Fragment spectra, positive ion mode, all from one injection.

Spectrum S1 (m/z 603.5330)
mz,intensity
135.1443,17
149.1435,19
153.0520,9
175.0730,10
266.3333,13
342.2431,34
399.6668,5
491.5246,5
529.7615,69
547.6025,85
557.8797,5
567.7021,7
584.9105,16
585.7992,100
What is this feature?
Tentative composition C39H71O4+. Observed at 3194 s.

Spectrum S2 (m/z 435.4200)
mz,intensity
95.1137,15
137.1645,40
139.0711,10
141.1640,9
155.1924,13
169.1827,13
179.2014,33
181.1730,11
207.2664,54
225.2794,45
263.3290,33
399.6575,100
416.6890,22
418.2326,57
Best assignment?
The ion is C29H55O2+. This scan alone may not settle the call. Much of the strong signal is not assigned to this ion. Observed at 3179 s.

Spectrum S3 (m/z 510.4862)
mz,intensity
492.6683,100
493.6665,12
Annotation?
Tentative composition C32H64NO3+. This scan alone may not settle the call. Much of the strong signal is not assigned to this ion. Observed at 3196 s.

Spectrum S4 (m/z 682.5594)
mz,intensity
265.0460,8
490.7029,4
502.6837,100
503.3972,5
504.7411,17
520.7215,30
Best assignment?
The ion is C40H76NO7+. This scan alone may not settle the call. Much of the strong signal is not assigned to this ion. Observed at 3200 s.

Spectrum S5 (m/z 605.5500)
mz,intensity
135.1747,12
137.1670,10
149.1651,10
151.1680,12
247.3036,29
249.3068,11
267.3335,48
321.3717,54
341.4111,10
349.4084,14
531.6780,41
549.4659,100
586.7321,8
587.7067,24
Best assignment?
The ion is C39H73O4+. This scan alone may not settle the call. Observed at 3213 s.

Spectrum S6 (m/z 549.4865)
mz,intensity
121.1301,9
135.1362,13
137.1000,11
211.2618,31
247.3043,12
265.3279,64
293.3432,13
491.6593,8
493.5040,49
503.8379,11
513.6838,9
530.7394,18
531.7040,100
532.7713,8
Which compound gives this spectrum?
The ion is C35H65O4+. This scan alone may not settle the call. Observed at 3218 s.

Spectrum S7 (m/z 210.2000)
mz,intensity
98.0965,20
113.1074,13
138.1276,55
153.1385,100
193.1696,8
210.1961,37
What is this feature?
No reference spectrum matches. No confident formula. Observed at 3170 s.

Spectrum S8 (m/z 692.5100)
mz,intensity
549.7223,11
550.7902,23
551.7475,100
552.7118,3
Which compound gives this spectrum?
Reads as inorganic or metal-containing ion. Observed at 3224 s.

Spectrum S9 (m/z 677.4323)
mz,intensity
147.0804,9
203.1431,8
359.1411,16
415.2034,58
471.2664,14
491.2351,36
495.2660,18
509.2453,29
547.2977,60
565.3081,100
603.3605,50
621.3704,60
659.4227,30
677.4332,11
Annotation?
Tentative composition C42H62O5P+. Observed at 3188 s.
Annotated peaks: 147.0804 C10H11O+; 203.1431 C14H19O+; 359.1411 C20H24O4P+; 415.2034 C24H32O4P+; 471.2664 C28H40O4P+; 491.2351 C30H36O4P+; 495.2660 C30H40O4P+; 509.2453 C30H38O5P+; 547.2977 C34H44O4P+; 565.3081 C34H46O5P+; 603.3605 C38H52O4P+; 621.3704 C38H54O5P+; 659.4227 C42H60O4P+; 677.4332 precursor

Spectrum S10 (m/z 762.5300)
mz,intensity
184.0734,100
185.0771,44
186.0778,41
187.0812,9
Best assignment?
Likely formula C40H76NO10P ([M+H]+, ion C40H77NO10P+). Likely class: Glycerophospholipids. Observed at 3210 s.
Annotated peaks: 184.0734 C5H15NO4P+

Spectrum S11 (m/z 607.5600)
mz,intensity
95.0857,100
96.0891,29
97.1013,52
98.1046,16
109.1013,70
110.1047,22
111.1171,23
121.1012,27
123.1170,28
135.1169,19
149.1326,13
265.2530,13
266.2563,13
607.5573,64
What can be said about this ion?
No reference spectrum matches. No confident formula. Low-mass fragments fit 149.1326 C11H17+, 135.1169 C10H15+, 123.1170 C9H15+, 121.1012 C9H13+, 111.1171 C8H15+, 109.1013 C8H13+, 97.1013 C7H13+, 95.0857 C7H11+. Observed at 3223 s.

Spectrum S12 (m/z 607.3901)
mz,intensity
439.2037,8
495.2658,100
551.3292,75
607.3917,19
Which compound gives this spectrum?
Tentative composition C38H56O4P+. Observed at 3154 s.
Annotated peaks: 439.2037 C26H32O4P+; 495.2658 C30H40O4P+; 551.3292 C34H48O4P+; 607.3917 precursor
Chance of each structure for C38H55O4P [M+H]+: CC(C)(C)c1ccc(OP(=O)(Oc2ccc(C(C)(C)C)cc2C(C)(C)C)Oc2ccc(C(C)(C)C)cc2C(C)(C)C)cc1 (in silico), p=14%; other, p=86%

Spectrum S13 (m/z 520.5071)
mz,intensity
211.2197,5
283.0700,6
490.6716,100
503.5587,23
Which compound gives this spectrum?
Reads as inorganic or metal-containing ion. Observed at 3210 s.

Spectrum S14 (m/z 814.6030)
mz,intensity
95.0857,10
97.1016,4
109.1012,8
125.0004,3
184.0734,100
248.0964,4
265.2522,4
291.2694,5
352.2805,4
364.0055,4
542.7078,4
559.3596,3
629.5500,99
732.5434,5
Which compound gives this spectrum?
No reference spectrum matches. No confident formula. Low-mass fragments fit 109.1012 C8H13+, 95.0857 C7H11+. Observed at 3160 s.

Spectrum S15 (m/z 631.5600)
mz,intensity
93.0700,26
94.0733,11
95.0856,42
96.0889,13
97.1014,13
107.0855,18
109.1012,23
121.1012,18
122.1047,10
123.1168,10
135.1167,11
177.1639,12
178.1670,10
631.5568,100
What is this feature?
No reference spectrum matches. No confident formula. Low-mass fragments fit 135.1167 C10H15+, 123.1168 C9H15+, 121.1012 C9H13+, 109.1012 C8H13+, 107.0855 C8H11+, 97.1014 C7H13+, 95.0856 C7H11+, 93.0700 C7H9+. Observed at 3176 s.

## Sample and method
Species: Homo sapiens
Instrument: LTQ Orbitrap Velos
Preparation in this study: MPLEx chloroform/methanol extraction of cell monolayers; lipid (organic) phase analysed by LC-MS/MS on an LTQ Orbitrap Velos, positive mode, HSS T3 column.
Material: primary human airway epithelial cells
Time: 12 h
Treatment: icMERS-CoV infection
Method: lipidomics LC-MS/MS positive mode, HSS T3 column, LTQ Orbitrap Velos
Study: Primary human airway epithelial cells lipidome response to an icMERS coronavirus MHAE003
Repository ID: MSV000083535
